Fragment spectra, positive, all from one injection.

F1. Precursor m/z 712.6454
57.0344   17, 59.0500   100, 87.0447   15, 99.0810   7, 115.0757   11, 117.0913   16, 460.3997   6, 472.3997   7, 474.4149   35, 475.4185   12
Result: Low-mass fragments fit 117.0913 C6H13O2+, 115.0757 C6H11O2+, 99.0810 C6H11O+, 87.0447 C4H7O2+, 59.0500 C3H7O+. Formula: undetermined. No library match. Observed at 3469 s.

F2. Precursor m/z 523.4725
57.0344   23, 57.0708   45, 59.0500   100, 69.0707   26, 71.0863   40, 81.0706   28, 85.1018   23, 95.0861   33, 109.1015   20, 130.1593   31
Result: Low-mass fragments fit 130.1593 C8H20N+, 109.1015 C8H13+, 95.0861 C7H11+, 85.1018 C6H13+, 81.0706 C6H9+, 71.0863 C5H11+, 69.0707 C5H9+, 59.0500 C3H7O+. Formula: undetermined. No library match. Observed at 3469 s.

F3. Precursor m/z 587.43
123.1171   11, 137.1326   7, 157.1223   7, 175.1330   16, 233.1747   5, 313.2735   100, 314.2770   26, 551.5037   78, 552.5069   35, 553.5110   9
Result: Low-mass fragments fit 137.1326 C10H17+, 123.1171 C9H15+. Formula: undetermined. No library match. Observed at 3470 s.

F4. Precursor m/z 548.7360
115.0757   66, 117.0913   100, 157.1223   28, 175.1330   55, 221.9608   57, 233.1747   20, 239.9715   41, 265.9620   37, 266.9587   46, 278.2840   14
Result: Low-mass fragments fit 117.0913 C6H13O2+, 115.0757 C6H11O2+. Formula: undetermined. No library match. Observed at 3470 s.

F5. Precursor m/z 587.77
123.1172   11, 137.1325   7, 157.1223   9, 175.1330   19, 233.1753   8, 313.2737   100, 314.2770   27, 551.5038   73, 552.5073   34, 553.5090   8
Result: Low-mass fragments fit 123.1172 C9H15+. Formula: undetermined. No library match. Observed at 3471 s.

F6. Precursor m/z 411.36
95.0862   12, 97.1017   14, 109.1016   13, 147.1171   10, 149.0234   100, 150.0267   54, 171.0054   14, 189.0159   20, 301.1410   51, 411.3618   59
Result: Low-mass fragments fit 147.1171 C11H15+, 109.1016 C8H13+, 97.1017 C7H13+, 95.0862 C7H11+. Formula: undetermined. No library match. Observed at 3471 s.

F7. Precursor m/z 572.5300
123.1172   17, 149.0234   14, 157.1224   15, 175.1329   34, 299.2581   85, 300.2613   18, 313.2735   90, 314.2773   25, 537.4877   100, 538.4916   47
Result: Low-mass fragments fit 123.1172 C9H15+. Formula: undetermined. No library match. Observed at 3472 s.

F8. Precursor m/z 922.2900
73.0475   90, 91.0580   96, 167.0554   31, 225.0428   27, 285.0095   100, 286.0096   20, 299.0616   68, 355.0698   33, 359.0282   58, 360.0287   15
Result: Likely siloxane background ion. Observed at 3473 s.

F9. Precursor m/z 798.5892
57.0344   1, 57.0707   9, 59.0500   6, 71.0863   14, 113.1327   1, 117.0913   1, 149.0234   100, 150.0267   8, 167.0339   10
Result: Low-mass fragments fit 71.0863 C5H11+, 59.0500 C3H7O+. Formula: undetermined. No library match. Observed at 3474 s.

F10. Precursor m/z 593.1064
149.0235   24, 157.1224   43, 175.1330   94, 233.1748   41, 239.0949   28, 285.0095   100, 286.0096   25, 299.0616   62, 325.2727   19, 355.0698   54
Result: Likely siloxane background ion. Observed at 3474 s.

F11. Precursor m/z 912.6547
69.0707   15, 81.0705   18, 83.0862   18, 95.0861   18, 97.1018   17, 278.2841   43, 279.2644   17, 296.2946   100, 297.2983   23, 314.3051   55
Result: Low-mass fragments fit 97.1018 C7H13+, 95.0861 C7H11+, 83.0862 C6H11+, 81.0705 C6H9+, 69.0707 C5H9+. Formula: undetermined. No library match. Observed at 3476 s.

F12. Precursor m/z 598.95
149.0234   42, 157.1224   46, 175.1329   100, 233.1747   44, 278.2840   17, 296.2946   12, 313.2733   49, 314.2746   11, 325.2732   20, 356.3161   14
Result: Formula: undetermined. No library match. Observed at 3476 s.

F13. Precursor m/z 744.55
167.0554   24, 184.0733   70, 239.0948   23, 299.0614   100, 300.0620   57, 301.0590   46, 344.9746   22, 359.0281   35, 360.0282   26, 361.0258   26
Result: Likely siloxane background ion. Observed at 3477 s.

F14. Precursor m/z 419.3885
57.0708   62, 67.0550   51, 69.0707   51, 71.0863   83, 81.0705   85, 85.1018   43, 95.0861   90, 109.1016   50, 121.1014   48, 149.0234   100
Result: Low-mass fragments fit 121.1014 C9H13+, 109.1016 C8H13+, 95.0861 C7H11+, 85.1018 C6H13+, 81.0705 C6H9+, 71.0863 C5H11+, 69.0707 C5H9+, 67.0550 C5H7+. Formula: undetermined. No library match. Observed at 3477 s.

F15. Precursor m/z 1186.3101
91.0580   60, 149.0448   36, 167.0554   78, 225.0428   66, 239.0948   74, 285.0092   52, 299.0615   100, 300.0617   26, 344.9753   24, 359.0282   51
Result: Likely siloxane background ion. Observed at 3479 s.

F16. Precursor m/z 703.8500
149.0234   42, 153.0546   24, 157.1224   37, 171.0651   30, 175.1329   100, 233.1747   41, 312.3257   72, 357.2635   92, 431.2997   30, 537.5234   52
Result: Formula: undetermined. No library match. Observed at 3480 s.

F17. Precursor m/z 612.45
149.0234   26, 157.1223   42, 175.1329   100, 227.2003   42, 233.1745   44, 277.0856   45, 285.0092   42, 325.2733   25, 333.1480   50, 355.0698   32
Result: Formula: undetermined. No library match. Observed at 3481 s.

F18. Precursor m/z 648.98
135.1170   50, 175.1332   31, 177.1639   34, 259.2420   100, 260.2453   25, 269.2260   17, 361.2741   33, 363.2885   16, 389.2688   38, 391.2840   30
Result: Low-mass fragments fit 135.1170 C10H15+. Formula: undetermined. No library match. Observed at 3482 s.

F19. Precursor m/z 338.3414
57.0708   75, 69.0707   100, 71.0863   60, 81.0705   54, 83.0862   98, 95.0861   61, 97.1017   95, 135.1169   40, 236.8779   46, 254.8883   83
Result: Low-mass fragments fit 97.1017 C7H13+, 95.0861 C7H11+, 83.0862 C6H11+, 81.0705 C6H9+, 71.0863 C5H11+, 69.0707 C5H9+. Formula: undetermined. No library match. Observed at 3482 s.

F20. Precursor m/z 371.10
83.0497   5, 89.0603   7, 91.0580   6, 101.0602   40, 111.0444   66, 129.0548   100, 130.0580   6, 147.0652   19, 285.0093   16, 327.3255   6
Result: Low-mass fragments fit 111.0444 C6H7O2+, 101.0602 C5H9O2+, 89.0603 C4H9O2+, 83.0497 C5H7O+. Formula: undetermined. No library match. Observed at 3482 s.

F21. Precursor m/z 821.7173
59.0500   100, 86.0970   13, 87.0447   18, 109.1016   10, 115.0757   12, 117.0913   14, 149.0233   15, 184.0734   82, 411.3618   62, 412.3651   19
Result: The ion at 411.3618 would be the monomer if this is a proton-bound dimer. Low-mass fragments fit 117.0913 C6H13O2+, 115.0757 C6H11O2+, 109.1016 C8H13+, 87.0447 C4H7O2+, 86.0970 C5H12N+, 59.0500 C3H7O+. Formula: undetermined. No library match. Observed at 3483 s.

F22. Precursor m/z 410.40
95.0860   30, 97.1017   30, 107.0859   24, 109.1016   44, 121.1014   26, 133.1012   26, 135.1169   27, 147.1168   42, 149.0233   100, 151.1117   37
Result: Low-mass fragments fit 121.1014 C9H13+, 109.1016 C8H13+, 107.0859 C8H11+, 97.1017 C7H13+, 95.0860 C7H11+. Formula: undetermined. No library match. Observed at 3484 s.

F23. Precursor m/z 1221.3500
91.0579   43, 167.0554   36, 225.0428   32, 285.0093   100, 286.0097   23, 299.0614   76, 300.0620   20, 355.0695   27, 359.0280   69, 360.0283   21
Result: Likely siloxane background ion. Observed at 3487 s.

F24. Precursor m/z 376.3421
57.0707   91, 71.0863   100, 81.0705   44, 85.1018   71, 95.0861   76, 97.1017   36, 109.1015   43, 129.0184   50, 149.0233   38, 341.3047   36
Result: Low-mass fragments fit 109.1015 C8H13+, 97.1017 C7H13+, 95.0861 C7H11+, 85.1018 C6H13+, 81.0705 C6H9+, 71.0863 C5H11+. Formula: undetermined. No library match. Observed at 3487 s.

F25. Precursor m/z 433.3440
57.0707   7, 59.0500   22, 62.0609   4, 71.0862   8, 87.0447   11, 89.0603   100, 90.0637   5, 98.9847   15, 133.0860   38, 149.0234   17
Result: Low-mass fragments fit 89.0603 C4H9O2+, 87.0447 C4H7O2+, 71.0862 C5H11+, 59.0500 C3H7O+, 57.0707 C4H9+. Formula: undetermined. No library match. Observed at 3488 s.

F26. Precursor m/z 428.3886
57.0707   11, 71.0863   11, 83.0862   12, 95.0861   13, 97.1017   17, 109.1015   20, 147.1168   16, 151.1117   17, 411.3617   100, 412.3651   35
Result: Low-mass fragments fit 109.1015 C8H13+, 97.1017 C7H13+, 95.0861 C7H11+, 83.0862 C6H11+, 71.0863 C5H11+. Formula: undetermined. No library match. Observed at 3490 s.

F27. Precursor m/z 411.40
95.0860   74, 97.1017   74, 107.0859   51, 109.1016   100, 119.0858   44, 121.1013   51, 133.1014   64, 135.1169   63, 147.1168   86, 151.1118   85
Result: Low-mass fragments fit 135.1169 C10H15+, 121.1013 C9H13+, 119.0858 C9H11+, 109.1016 C8H13+, 107.0859 C8H11+, 97.1017 C7H13+, 95.0860 C7H11+. Formula: undetermined. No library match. Observed at 3491 s.

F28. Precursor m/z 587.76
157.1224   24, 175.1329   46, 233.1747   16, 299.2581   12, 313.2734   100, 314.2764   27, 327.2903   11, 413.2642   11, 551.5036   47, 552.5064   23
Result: Formula: undetermined. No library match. Observed at 3492 s.

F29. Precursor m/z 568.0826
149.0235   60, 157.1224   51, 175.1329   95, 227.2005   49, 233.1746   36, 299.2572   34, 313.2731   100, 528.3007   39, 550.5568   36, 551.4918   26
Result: Formula: undetermined. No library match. Observed at 3493 s.

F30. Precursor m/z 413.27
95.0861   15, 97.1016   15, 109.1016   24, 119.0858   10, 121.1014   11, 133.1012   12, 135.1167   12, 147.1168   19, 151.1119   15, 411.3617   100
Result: Low-mass fragments fit 121.1014 C9H13+, 119.0858 C9H11+, 109.1016 C8H13+, 97.1016 C7H13+, 95.0861 C7H11+. Formula: undetermined. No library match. Observed at 3494 s.

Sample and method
Sample origin: Theonella swinhoei
MS platform: Q Exactive
Material: whole sponge
Strain: yellow chemotype
Data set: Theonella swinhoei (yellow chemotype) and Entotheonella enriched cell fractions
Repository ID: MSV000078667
